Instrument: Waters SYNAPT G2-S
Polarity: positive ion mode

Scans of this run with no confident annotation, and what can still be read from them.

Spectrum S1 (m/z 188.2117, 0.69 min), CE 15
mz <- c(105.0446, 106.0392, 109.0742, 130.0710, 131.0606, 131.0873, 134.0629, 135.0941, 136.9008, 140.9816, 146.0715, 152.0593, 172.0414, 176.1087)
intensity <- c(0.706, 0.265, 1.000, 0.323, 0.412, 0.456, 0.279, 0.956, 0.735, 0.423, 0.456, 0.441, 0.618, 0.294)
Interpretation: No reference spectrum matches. No formula scored well. The spectrum may be mixed.

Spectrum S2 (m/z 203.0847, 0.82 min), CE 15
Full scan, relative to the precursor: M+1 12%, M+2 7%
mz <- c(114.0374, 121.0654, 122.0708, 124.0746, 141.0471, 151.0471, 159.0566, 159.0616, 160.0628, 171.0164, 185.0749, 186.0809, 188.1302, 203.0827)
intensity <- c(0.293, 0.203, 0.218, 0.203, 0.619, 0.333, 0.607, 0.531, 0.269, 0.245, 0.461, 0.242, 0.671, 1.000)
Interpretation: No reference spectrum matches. No formula scored well. Losses from the precursor: H2O to 185.0749.

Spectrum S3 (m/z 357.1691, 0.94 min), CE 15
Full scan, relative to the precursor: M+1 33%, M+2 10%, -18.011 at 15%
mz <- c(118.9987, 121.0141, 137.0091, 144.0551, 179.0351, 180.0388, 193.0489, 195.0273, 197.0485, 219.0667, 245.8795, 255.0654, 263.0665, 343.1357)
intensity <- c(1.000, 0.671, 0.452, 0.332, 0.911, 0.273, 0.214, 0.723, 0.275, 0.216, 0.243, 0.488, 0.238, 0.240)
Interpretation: Best ion formula, uncertain: C21H25O5+. Much of the strong signal is not assigned to this ion.

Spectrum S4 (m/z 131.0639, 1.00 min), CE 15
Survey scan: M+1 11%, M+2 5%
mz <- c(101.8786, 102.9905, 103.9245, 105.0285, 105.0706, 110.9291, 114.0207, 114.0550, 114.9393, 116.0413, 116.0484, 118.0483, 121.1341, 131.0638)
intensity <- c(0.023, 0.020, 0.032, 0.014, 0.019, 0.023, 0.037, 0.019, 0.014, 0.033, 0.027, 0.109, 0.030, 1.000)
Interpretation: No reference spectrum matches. No formula scored well.

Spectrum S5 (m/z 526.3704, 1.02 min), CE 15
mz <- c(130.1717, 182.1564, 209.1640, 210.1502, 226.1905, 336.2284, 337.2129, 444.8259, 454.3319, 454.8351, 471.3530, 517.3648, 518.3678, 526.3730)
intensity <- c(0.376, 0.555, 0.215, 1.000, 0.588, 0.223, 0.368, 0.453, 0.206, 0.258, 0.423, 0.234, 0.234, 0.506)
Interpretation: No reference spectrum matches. No formula scored well. The spectrum may be mixed.

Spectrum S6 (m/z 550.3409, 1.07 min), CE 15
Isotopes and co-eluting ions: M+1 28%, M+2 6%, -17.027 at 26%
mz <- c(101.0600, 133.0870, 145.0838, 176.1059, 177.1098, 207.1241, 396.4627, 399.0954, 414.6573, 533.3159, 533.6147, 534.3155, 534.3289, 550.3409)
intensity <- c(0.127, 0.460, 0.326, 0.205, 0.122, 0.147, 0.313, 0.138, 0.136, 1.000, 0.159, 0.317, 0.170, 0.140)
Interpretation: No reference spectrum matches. No formula scored well. Losses from the precursor: NH3 to 533.3159.

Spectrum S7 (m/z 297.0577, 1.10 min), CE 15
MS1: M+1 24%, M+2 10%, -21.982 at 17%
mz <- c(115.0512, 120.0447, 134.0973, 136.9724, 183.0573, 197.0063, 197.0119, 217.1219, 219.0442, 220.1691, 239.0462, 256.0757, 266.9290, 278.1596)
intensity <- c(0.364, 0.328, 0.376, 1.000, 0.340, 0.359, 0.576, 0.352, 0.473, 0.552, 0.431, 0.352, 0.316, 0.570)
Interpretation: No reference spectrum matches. No formula scored well.

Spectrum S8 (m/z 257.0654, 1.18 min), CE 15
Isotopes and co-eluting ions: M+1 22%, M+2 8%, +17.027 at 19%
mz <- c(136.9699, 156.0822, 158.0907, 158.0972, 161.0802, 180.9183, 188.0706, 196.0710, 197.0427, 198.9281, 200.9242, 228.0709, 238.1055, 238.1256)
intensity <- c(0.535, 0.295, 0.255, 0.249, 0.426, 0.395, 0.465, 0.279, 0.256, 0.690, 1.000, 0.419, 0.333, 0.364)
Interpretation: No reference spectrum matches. No formula scored well.

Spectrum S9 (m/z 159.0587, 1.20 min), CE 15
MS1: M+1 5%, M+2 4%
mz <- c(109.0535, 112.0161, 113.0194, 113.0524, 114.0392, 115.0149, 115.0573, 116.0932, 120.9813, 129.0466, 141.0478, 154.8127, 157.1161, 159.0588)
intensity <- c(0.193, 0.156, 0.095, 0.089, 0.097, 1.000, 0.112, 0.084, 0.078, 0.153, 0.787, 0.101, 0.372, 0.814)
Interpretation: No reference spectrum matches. No formula scored well. Losses from the precursor: H2O to 141.0478.

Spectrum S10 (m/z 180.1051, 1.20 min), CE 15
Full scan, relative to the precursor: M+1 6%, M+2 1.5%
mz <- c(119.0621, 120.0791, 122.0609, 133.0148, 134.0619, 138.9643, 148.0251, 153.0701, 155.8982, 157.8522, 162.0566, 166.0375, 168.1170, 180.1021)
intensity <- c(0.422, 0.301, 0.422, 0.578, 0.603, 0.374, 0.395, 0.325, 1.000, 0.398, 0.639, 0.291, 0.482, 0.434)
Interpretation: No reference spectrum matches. No formula scored well.

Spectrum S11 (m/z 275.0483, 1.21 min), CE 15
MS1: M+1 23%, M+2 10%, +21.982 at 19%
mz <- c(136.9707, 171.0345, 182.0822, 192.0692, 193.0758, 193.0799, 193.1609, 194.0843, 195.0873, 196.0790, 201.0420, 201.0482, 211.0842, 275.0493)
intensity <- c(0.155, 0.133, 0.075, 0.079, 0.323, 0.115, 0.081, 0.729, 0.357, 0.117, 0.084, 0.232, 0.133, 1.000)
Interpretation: [M+H]+ of C13H10N2O3S; best candidate, uncertain: Ensulizole, O=S(=O)(O)c1ccc2nc(-c3ccccc3)[nH]c2c1.
Peaks:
  275.0493 precursor
  201.0482 C11H9N2S+
  201.0420 C11H7NO3+•
  194.0843 C13H10N2+•
  193.0758 C13H9N2+
  192.0692 C13H8N2+•
Ranked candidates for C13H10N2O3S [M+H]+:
  Ensulizole, O=S(=O)(O)c1ccc2nc(-c3ccccc3)[nH]c2c1: 0.62
  none of these: 0.38

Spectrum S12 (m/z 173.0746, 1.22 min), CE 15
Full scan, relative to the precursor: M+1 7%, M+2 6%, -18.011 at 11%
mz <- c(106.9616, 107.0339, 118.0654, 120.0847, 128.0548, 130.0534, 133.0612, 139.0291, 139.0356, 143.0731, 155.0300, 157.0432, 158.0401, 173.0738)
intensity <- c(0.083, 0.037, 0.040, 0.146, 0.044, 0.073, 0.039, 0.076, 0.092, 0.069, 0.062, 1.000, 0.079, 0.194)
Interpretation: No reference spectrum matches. Formula candidates: C7H13N2OS+ (score 0.08, explains 22%).

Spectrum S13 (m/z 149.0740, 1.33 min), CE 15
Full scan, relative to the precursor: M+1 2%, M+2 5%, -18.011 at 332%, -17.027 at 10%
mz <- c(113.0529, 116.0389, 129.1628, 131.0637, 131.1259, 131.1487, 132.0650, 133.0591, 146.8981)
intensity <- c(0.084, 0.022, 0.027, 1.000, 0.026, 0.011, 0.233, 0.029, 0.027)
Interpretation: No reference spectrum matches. Formula candidates: C5H13N2OS+ (score 0.50, explains 37%). Losses from the precursor: H2O to 131.0637.

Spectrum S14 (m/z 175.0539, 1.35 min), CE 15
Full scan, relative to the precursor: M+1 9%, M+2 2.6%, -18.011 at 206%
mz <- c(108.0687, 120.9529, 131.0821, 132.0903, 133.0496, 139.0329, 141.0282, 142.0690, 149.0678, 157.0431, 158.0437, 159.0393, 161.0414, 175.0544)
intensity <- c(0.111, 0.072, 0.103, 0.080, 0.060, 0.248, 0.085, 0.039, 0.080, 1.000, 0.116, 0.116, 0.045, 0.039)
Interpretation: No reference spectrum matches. Formula candidates: C6H11N2O2S+ (score 0.32, explains 42%). Losses from the precursor: H2O to 157.0431, 2 H2O to 139.0329.

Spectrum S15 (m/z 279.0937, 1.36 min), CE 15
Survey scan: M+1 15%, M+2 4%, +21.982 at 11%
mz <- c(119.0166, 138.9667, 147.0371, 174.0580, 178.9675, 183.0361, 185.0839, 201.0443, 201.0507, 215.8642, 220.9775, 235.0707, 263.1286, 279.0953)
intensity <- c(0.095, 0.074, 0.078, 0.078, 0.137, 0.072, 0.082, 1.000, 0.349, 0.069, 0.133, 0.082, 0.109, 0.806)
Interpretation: Best ion formula, uncertain: C18H16OP+. Much of the strong signal is not assigned to this ion.
